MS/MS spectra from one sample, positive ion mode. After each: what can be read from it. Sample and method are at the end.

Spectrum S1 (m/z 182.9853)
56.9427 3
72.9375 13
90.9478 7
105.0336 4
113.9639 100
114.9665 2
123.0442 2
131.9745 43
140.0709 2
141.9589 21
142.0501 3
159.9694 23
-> Reads as inorganic or metal-containing ion. Confidence 0.80. RT = 1.9 min

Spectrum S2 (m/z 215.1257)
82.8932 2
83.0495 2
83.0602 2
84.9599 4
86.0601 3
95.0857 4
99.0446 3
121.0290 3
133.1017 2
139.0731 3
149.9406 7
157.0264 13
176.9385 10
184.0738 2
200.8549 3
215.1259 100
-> Small ions: 83.0602 C4H7N2+. No confident formula. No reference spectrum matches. RT = 1.9 min

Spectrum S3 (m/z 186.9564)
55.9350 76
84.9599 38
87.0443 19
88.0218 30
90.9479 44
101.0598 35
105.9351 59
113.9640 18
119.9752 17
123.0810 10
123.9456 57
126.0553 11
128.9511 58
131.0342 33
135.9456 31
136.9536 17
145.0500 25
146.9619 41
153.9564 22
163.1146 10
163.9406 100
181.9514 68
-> Reads as inorganic or metal-containing ion. Confidence 0.80. RT = 1.9 min

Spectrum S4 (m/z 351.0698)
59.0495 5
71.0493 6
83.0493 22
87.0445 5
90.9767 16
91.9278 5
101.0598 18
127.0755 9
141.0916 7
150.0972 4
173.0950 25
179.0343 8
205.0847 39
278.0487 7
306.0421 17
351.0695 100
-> Small ions: 141.0916 C8H13O2+, 87.0445 C4H7O2+, 59.0495 C3H7O+. Candidate ion formulas, none certain: C14H16NaO9+ 0.19; C10H16N4O8P+ 0.16. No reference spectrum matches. RT = 1.9 min

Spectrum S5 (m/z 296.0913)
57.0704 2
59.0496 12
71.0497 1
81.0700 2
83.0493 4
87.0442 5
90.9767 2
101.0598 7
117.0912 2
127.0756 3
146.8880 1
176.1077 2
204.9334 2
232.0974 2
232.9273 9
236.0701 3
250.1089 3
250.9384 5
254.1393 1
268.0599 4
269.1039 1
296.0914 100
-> Precursor loses C2H4 to 268.0599, C2H4O2 to 236.0701. Small ions: 87.0442 C4H7O2+, 81.0700 C6H9+, 71.0497 C4H7O+, 59.0496 C3H7O+, 57.0704 C4H9+. No confident formula. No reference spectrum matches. RT = 1.9 min

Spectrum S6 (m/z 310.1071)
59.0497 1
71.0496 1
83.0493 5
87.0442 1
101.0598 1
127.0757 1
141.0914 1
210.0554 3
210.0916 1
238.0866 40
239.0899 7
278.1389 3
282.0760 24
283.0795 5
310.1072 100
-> Ion formula probably C18H16NO4+. Confidence 0.58. RT = 2.0 min.
Fragment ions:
- 83.0493: C5H7O+
- 210.0554: C13H8NO2+
- 238.0866: C15H12NO2+
- 282.0760: C16H12NO4+
- 310.1072: C18H16NO4+ (precursor)

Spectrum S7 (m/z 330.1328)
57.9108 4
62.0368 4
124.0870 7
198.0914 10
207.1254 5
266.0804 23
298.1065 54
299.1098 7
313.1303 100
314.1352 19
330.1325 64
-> Ion formula probably C18H20NO5+. Confidence 0.57. RT = 2.0 min.
Fragment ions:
- 198.0914: C13H12NO+
- 266.0804: C16H12NO3+
- 298.1065: C17H16NO4+
- 313.1303: C18H19NO4+•
- 330.1325: C18H20NO5+ (precursor)

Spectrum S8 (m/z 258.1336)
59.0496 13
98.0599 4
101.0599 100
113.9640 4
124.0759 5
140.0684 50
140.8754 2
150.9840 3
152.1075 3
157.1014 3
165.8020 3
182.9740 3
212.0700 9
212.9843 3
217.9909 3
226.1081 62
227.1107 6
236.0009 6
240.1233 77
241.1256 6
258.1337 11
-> Ion formula probably C12H20NO5+. Confidence 0.50. RT = 2.0 min.
Fragment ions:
- 59.0496: C3H7O+
- 98.0599: C5H8NO+
- 101.0599: C5H9O2+
- 124.0759: C7H10NO+
- 226.1081: C11H16NO4+
- 240.1233: C12H18NO4+
- 258.1337: C12H20NO5+ (precursor)
Candidates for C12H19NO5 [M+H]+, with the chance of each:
- COC(=O)CCCN(C)C(=O)C(C)=C(C)C(=O)O, p=0.06
- COC(=O)C1CCCN1C(=O)C(C)C(C)C(=O)O, p=0.04
- COC(=O)CCCNC(=O)C1C(C(=O)O)C1(C)C, p=0.03
- not listed, p=0.87

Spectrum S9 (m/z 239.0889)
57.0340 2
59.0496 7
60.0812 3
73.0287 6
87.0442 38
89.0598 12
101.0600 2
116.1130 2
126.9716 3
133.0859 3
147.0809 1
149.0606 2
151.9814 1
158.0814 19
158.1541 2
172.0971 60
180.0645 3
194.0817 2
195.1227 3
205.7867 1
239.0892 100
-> Ion formula probably C10H16NaO5+. The call may need more than this one scan. RT = 2.0 min

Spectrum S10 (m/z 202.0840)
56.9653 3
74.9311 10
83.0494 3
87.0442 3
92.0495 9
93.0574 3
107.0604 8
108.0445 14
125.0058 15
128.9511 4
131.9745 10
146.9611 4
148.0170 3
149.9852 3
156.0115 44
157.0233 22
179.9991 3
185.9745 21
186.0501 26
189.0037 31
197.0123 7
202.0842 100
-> The ion is C10H13NNaO2+. This ion alone may not settle the call. Much of the strong signal is not assigned to this ion. RT = 2.0 min

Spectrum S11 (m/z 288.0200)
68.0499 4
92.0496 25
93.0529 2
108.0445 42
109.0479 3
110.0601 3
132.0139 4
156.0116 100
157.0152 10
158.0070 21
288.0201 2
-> [M+H]+ of C10H10ClN3O3S; best candidate, uncertain: Cc1onc(NS(=O)(=O)c2ccc(N)cc2)c1Cl. Confidence 0.67. RT = 2.1 min.
Fragment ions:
- 92.0496: C6H6N+
- 108.0445: C6H6NO+
- 156.0116: C6H6NO2S+
- 288.0201: C10H11ClN3O3S+ (precursor)
Candidates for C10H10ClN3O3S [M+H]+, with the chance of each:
- Cc1onc(NS(=O)(=O)c2ccc(N)cc2)c1Cl, p=0.67
- not listed, p=0.33

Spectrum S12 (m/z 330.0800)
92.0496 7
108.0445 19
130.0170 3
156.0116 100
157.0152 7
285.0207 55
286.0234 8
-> Candidate ion formulas, none certain: C17H16NO4S+ 0.71. Top candidate: [M+H]+ of C17H15NO4S. Under C17H16NO4S+: fragment formulas: 285.0207 C15H9O4S+, 156.0116 C6H6NO2S+, 108.0445 C6H6NO+, 92.0496 C6H6N+. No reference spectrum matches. RT = 2.1 min

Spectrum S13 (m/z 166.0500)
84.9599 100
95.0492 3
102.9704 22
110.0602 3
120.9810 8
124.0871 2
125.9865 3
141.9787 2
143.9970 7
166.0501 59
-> Probably not a sample metabolite as such: calcium adduct ion, CaC2H12N3O3+. Confidence 0.59. RT = 2.1 min

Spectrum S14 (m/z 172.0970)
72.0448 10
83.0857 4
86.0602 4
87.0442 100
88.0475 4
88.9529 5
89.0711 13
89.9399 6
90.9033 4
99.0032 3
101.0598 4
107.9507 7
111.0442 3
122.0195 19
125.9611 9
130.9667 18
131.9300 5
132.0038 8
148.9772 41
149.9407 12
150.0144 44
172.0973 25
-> Ion formula probably C8H14NO3+. Much of the strong signal is not assigned to this ion. RT = 2.1 min

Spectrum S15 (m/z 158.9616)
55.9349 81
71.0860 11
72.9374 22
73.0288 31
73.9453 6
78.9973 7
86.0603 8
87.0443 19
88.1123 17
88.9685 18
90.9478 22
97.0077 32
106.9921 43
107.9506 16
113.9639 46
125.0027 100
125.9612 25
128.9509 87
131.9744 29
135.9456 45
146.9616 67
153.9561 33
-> Reads as inorganic or metal-containing ion. Confidence 0.80. RT = 2.1 min

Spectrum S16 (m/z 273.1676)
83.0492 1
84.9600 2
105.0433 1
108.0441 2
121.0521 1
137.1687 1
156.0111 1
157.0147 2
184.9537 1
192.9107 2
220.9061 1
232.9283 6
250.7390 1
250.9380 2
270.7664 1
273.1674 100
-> Reads as inorganic or metal-containing ion. This scan alone may not settle the call. Confidence 0.78. RT = 2.1 min

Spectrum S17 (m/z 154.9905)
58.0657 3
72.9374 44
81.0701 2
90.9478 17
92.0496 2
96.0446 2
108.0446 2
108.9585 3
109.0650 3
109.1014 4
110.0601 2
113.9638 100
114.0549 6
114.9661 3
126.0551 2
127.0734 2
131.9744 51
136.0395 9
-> Reads as inorganic or metal-containing ion. Confidence 0.80. RT = 2.1 min

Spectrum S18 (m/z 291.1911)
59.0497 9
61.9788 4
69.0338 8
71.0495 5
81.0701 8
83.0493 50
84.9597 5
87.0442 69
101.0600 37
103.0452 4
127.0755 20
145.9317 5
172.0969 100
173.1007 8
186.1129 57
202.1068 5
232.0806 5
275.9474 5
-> Candidate ion formulas, none certain: C13H27N2O5+ 0.65. Top candidate: [M+H]+ of C13H26N2O5. Under C13H27N2O5+: fragments: 202.1068 C9H16NO4+, 186.1129 C9H16NO3+, 172.0969 C8H14NO3+, 127.0755 C7H11O2+, 101.0600 C5H9O2+, 87.0442 C4H7O2+, 83.0493 C5H7O+, 81.0701 C6H9+, 71.0495 C4H7O+, 69.0338 C4H5O+, 59.0497 C3H7O+. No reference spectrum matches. RT = 2.1 min

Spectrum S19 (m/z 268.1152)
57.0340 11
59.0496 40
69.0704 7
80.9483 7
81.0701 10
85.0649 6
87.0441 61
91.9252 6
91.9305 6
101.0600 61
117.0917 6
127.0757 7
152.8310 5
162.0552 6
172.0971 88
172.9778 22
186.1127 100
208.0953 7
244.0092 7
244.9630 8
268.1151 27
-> Ion C11H19NNaO5+, likely [M+Na]+ of C11H19NO5; structure open. This ion alone may not settle the call. Confidence 0.85. RT = 2.2 min.
Fragment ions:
- 57.0340: C3H5O+
- 59.0496: C3H7O+
- 69.0704: C5H9+
- 81.0701: C6H9+
- 85.0649: C5H9O+
- 87.0441: C4H7O2+
- 101.0600: C5H9O2+
- 117.0917: C6H13O2+
- 127.0757: C7H11O2+
- 162.0552: C9H8NO2+
- 172.0971: C8H14NO3+
- 186.1127: C9H16NO3+
- 208.0953: C9H15NNaO3+
- 268.1151: C11H19NNaO5+ (precursor)

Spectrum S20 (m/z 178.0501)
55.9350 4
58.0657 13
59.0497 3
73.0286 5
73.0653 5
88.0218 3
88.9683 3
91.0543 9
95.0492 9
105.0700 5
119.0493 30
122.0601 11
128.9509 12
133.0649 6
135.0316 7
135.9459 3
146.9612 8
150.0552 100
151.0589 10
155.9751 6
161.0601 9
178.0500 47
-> Ion formula probably C9H8NO3+. Confidence 0.62. RT = 2.2 min.
Fragment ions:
- 73.0286: C3H5O2+
- 91.0543: C7H7+
- 95.0492: C6H7O+
- 119.0493: C8H7O+
- 122.0601: C7H8NO+
- 150.0552: C8H8NO2+
- 178.0500: C9H8NO3+ (precursor)

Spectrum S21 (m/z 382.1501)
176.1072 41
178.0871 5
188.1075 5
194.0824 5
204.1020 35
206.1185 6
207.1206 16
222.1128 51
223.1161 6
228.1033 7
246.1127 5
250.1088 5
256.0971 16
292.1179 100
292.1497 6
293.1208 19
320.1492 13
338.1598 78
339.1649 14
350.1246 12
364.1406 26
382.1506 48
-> Ion C18H24NO8+, likely [M+H]+ of C18H23NO8; structure open. Confidence 0.85. RT = 2.2 min.
Fragment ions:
- 176.1072: C11H14NO+
- 178.0871: C10H12NO2+
- 188.1075: C12H14NO+
- 194.0824: C10H12NO3+
- 204.1020: C12H14NO2+
- 206.1185: C12H16NO2+
- 222.1128: C12H16NO3+
- 228.1033: C14H14NO2+
- 246.1127: C14H16NO3+
- 250.1088: C13H16NO4+
- 256.0971: C15H14NO3+
- 292.1179: C15H18NO5+
- 320.1492: C17H22NO5+
- 338.1598: C17H24NO6+
- 350.1246: C17H20NO7+
- 364.1406: C18H22NO7+
- 382.1506: C18H24NO8+ (precursor)

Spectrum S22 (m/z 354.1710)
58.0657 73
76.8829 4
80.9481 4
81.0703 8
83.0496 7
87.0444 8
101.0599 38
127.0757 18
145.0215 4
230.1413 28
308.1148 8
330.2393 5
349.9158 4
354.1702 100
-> Ion formula probably C21H24NO4+. Confidence 0.79. RT = 2.2 min.
Fragment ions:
- 58.0657: C3H8N+
- 81.0703: C6H9+
- 83.0496: C5H7O+
- 87.0444: C4H7O2+
- 101.0599: C5H9O2+
- 127.0757: C7H11O2+
- 354.1702: C21H24NO4+ (precursor)

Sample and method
Species: Homo sapiens
Mass spectrometer: Q Exactive
Extract: ethanol-water (9:1)
Run type: standard
Method: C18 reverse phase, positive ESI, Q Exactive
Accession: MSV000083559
